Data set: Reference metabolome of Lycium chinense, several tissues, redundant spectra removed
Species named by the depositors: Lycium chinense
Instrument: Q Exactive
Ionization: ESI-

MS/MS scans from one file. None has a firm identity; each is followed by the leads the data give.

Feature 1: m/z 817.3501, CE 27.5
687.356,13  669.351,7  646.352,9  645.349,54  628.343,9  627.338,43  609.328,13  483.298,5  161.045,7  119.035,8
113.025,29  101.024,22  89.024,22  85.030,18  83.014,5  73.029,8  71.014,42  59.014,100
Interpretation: Ion formula probably C38H57O19-.
Assigned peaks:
  669.351 = C34H53O13-
  645.349 = C32H53O13-
  483.298 = C26H43O8-
  161.045 = C6H9O5-
  119.035 = C4H7O4-
  113.025 = C5H5O3-
  101.024 = C4H5O3-
  89.024 = C3H5O3-
  85.030 = C4H5O2-
  83.014 = C4H3O2-
  73.029 = C3H5O2-
  71.014 = C3H3O2-
  59.014 = C2H3O2-

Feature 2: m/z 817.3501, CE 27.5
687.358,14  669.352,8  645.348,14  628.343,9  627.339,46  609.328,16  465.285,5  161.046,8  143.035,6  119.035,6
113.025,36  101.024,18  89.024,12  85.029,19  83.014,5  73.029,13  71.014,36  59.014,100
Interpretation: Ion formula probably C38H57O19-.
Assigned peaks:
  669.352 = C34H53O13-
  627.339 = C32H51O12-
  609.328 = C32H49O11-
  161.046 = C6H9O5-
  143.035 = C6H7O4-
  119.035 = C4H7O4-
  113.025 = C5H5O3-
  101.024 = C4H5O3-
  89.024 = C3H5O3-
  85.029 = C4H5O2-
  83.014 = C4H3O2-
  73.029 = C3H5O2-
  71.014 = C3H3O2-
  59.014 = C2H3O2-

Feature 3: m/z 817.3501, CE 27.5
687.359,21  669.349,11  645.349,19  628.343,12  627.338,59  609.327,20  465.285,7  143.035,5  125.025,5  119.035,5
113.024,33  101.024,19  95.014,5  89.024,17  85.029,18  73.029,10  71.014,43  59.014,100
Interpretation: Ion formula probably C38H57O19-.
Assigned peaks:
  669.349 = C34H53O13-
  645.349 = C32H53O13-
  627.338 = C32H51O12-
  143.035 = C6H7O4-
  125.025 = C6H5O3-
  119.035 = C4H7O4-
  113.024 = C5H5O3-
  101.024 = C4H5O3-
  95.014 = C5H3O2-
  89.024 = C3H5O3-
  85.029 = C4H5O2-
  73.029 = C3H5O2-
  71.014 = C3H3O2-
  59.014 = C2H3O2-

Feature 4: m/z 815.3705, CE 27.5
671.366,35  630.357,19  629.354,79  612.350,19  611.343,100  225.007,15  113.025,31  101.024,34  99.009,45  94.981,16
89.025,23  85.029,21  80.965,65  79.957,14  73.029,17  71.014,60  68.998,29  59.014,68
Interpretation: Small ions: 113.025 C5H5O3-, 101.024 C4H5O3-, 99.009 C4H3O3-, 89.025 C3H5O3-, 85.029 C4H5O2-, 73.029 C3H5O2-, 71.014 C3H3O2-, 59.014 C2H3O2-. Possible markers: 113.025 (hexuronic acid or hexose fragment), 89.025 (lactate). Formula: undetermined. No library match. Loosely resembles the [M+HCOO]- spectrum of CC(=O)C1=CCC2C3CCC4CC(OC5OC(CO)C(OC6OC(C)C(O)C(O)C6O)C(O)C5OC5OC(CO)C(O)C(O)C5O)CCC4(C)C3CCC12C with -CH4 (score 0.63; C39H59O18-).

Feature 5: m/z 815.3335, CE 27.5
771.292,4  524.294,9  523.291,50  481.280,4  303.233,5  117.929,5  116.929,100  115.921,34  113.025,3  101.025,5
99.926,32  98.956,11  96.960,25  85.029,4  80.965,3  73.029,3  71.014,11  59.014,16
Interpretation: Small ions: 71.014 C3H3O2-, 59.014 C2H3O2-. Formula: undetermined. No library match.

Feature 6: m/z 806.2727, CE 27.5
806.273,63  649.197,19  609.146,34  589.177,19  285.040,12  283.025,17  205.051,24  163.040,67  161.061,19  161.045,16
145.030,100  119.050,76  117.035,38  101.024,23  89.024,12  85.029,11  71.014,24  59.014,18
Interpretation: C34H48NO21-; most likely C34H49NO21 as [M-H]-. No structure assigned.
Assigned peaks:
  806.273 = C34H48NO21- (precursor)
  589.177 = C25H33O16-
  285.040 = C15H9O6-
  205.051 = C11H9O4-
  163.040 = C9H7O3-
  161.061 = C10H9O2-
  161.045 = C6H9O5-
  145.030 = C9H5O2-
  119.050 = C8H7O-
  117.035 = C8H5O-
  101.024 = C4H5O3-
  89.024 = C3H5O3-
  85.029 = C4H5O2-
  71.014 = C3H3O2-
  59.014 = C2H3O2-

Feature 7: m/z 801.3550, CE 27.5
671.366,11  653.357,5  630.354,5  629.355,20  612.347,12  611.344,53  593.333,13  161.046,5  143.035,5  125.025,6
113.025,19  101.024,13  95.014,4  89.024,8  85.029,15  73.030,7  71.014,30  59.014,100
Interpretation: Ion formula probably C38H57O18-.
Assigned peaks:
  671.366 = C34H55O13-
  653.357 = C34H53O12-
  629.355 = C32H53O12-
  611.344 = C32H51O11-
  161.046 = C6H9O5-
  143.035 = C6H7O4-
  125.025 = C6H5O3-
  113.025 = C5H5O3-
  101.024 = C4H5O3-
  89.024 = C3H5O3-
  85.029 = C4H5O2-
  73.030 = C3H5O2-
  71.014 = C3H3O2-
  59.014 = C2H3O2-

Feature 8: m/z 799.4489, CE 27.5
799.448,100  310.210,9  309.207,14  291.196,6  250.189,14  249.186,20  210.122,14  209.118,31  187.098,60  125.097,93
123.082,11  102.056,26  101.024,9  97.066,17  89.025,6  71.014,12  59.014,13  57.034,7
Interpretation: Small ions: 125.097 C8H13O-, 123.082 C8H11O-, 102.056 C4H8NO2-, 101.024 C4H5O3-, 97.066 C6H9O-, 89.025 C3H5O3-, 71.014 C3H3O2-, 59.014 C2H3O2-, 57.034 C3H5O-. Formula: undetermined. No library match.

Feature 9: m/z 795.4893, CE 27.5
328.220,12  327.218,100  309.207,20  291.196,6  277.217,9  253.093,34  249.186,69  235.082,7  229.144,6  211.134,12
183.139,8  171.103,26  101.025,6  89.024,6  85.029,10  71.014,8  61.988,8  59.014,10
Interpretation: Small ions: 101.025 C4H5O3-, 89.024 C3H5O3-, 85.029 C4H5O2-, 71.014 C3H3O2-, 59.014 C2H3O2-. Formula: undetermined. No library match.

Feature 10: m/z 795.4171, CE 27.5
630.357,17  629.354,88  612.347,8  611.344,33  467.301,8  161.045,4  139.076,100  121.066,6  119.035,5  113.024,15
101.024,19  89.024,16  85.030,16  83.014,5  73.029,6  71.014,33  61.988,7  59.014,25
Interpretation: Ion formula probably C41H63O15-.
Assigned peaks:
  611.344 = C32H51O11-
  161.045 = C6H9O5-
  139.076 = C8H11O2-
  121.066 = C8H9O-
  119.035 = C4H7O4-
  113.024 = C5H5O3-
  101.024 = C4H5O3-
  89.024 = C3H5O3-
  85.030 = C4H5O2-
  83.014 = C4H3O2-
  73.029 = C3H5O2-
  71.014 = C3H3O2-
  59.014 = C2H3O2-

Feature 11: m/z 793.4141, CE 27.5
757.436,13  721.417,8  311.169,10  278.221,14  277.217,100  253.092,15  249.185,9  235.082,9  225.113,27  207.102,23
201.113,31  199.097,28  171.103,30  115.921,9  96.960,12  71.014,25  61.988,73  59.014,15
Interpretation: Small ions: 71.014 C3H3O2-, 59.014 C2H3O2-. Formula: undetermined. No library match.

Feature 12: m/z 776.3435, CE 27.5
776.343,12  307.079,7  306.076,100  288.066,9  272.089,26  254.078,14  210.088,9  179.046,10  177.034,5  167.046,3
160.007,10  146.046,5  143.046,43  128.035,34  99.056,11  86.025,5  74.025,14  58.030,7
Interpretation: Small ions: 143.046 C5H7N2O3-, 128.035 C5H6NO3-, 99.056 C4H7N2O-, 74.025 C2H4NO2-, 58.030 C2H4NO-. Formula: undetermined. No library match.

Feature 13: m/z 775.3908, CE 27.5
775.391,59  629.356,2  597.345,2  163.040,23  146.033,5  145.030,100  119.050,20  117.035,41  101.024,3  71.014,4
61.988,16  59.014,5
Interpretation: Ion formula probably C41H59O14-.
Assigned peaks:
  775.391 = C41H59O14- (precursor)
  163.040 = C9H7O3-
  145.030 = C9H5O2-
  119.050 = C8H7O-
  117.035 = C8H5O-
  71.014 = C3H3O2-
  59.014 = C2H3O2-

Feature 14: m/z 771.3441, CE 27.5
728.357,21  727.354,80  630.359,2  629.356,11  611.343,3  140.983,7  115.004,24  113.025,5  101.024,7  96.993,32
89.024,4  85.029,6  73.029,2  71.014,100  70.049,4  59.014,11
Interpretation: C37H55O17-; most likely C37H56O17 as [M-H]-. No structure assigned.
Assigned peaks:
  727.354 = C36H55O15- loss of CO2
  115.004 = C4H3O4-
  113.025 = C5H5O3-
  101.024 = C4H5O3-
  96.993 = C4HO3-
  89.024 = C3H5O3-
  85.029 = C4H5O2-
  71.014 = C3H3O2-
  59.014 = C2H3O2-

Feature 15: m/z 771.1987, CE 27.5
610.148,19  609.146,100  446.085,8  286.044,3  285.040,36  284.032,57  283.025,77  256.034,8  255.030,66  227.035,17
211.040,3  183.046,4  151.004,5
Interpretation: Composition C33H39O21-; not identified further.

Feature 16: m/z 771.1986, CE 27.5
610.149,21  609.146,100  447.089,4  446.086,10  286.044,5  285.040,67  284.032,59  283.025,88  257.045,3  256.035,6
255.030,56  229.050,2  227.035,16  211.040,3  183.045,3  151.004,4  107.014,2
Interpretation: Composition C33H39O21-; not identified further.

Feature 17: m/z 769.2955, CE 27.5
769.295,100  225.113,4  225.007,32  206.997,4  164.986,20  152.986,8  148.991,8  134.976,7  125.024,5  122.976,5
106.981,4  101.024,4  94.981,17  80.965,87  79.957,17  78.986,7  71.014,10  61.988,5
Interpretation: Small ions: 125.024 C6H5O3-, 101.024 C4H5O3-, 71.014 C3H3O2-. Formula: undetermined. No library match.

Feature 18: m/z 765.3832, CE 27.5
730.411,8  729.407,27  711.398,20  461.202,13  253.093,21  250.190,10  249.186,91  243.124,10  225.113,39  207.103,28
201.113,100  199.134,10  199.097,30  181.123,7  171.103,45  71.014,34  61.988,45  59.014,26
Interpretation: Losses from the precursor: HCl to 729.407. Small ions: 171.103 C9H15O3-, 71.014 C3H3O2-, 59.014 C2H3O2-. Formula: undetermined. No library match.

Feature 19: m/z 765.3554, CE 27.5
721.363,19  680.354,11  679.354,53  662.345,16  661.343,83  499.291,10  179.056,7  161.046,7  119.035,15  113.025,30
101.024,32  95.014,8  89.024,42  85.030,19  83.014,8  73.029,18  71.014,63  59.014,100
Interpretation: C35H57O18-; most likely C35H58O18 as [M-H]-. No structure assigned.
Assigned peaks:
  499.291 = C26H43O9-
  179.056 = C6H11O6-
  161.046 = C6H9O5-
  119.035 = C4H7O4-
  113.025 = C5H5O3-
  101.024 = C4H5O3-
  95.014 = C5H3O2-
  89.024 = C3H5O3-
  85.030 = C4H5O2-
  83.014 = C4H3O2-
  73.029 = C3H5O2-
  71.014 = C3H3O2-
  59.014 = C2H3O2-

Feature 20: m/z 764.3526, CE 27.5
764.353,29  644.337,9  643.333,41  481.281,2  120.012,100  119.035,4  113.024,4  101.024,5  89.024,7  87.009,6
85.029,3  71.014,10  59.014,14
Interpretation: Small ions: 89.024 C3H5O3-, 87.009 C3H3O3-, 71.014 C3H3O2-, 59.014 C2H3O2-. Formula: undetermined. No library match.

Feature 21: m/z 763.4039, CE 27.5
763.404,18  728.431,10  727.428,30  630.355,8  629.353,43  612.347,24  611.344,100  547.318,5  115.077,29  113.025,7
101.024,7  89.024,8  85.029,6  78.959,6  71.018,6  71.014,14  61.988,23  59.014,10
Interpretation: Losses from the precursor: HCl to 727.428. Small ions: 115.077 C6H11O2-, 113.025 C5H5O3-, 89.024 C3H5O3-, 85.029 C4H5O2-, 71.014 C3H3O2-, 59.014 C2H3O2-. Formula: undetermined. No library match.

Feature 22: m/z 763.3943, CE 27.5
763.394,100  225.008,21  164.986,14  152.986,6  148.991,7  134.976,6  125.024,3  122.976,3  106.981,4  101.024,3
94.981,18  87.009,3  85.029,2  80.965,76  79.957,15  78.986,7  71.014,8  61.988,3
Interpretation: Tentatively the lipid SQDG 28:3;O2 (C37H64O14S, [M-H]-).
Assigned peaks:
  763.394 = C37H63O14S- (precursor)
  225.008 = C6H9O7S-
  164.986 = C4H5O5S-
  152.986 = C3H5O5S-
  148.991 = C4H5O4S-
  134.976 = C3H3O4S-
  106.981 = C2H3O3S-
  94.981 = CH3O3S-
  87.009 = C3H3O3-
  80.965 = HO3S-
  78.986 = CH3O2S-
  71.014 = C3H3O2-

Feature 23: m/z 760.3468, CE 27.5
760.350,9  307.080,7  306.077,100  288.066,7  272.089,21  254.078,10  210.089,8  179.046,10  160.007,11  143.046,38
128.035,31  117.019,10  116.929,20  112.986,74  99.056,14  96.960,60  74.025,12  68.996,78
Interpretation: Small ions: 143.046 C5H7N2O3-, 128.035 C5H6NO3-, 99.056 C4H7N2O-, 74.025 C2H4NO2-. Formula: undetermined. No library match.

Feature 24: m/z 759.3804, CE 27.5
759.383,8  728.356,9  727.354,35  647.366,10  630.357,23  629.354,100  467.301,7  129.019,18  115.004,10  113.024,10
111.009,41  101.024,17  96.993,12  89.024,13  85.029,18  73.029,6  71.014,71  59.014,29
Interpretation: Ion formula probably C37H59O16-.
Assigned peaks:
  759.383 = C37H59O16- (precursor)
  647.366 = C32H55O13-
  129.019 = C5H5O4-
  115.004 = C4H3O4-
  113.024 = C5H5O3-
  111.009 = C5H3O3-
  101.024 = C4H5O3-
  96.993 = C4HO3-
  89.024 = C3H5O3-
  85.029 = C4H5O2-
  73.029 = C3H5O2-
  71.014 = C3H3O2-
  59.014 = C2H3O2-

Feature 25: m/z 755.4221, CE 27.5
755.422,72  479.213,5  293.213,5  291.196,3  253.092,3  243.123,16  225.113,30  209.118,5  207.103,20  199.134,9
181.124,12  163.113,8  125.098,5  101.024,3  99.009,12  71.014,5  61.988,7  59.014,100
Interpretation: C39H63O14-; most likely C39H64O14 as [M-H]-. No structure assigned.
Assigned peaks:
  755.422 = C39H63O14- (precursor)
  293.213 = C18H29O3-
  225.113 = C12H17O4-
  209.118 = C12H17O3-
  207.103 = C12H15O3-
  199.134 = C11H19O3-
  181.124 = C11H17O2-
  163.113 = C11H15O-
  125.098 = C8H13O-
  99.009 = C4H3O3-
  71.014 = C3H3O2-
  59.014 = C2H3O2-
